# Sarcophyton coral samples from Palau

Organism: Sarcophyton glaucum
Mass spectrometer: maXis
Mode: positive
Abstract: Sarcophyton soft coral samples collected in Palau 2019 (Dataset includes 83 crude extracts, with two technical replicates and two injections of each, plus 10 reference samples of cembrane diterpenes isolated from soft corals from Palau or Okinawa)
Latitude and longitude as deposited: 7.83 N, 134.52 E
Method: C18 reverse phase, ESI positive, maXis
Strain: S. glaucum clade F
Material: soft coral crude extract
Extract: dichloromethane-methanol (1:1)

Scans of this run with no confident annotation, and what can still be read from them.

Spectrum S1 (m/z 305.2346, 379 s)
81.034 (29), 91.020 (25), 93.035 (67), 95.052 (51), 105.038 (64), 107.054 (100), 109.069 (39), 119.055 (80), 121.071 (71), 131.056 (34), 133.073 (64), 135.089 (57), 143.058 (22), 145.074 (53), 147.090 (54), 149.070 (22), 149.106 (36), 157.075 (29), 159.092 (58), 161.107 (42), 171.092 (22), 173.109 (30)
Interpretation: Low-mass fragments fit 161.107 C10H13N2+, 81.034 C5H5O+.

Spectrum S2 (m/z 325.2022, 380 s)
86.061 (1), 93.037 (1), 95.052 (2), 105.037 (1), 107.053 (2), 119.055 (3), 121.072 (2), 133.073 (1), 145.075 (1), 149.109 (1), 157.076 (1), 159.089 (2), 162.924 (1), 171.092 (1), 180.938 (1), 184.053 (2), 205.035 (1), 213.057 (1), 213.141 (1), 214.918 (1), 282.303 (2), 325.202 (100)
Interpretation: Low-mass fragments fit 171.092 C11H11N2+, 157.076 C10H9N2+.

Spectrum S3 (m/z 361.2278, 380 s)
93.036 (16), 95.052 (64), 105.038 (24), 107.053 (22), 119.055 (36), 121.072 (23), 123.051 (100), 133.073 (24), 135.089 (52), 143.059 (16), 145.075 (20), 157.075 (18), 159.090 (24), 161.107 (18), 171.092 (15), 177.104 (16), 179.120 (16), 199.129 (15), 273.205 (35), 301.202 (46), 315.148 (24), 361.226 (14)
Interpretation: Low-mass fragments fit 171.092 C11H11N2+, 161.107 C10H13N2+.
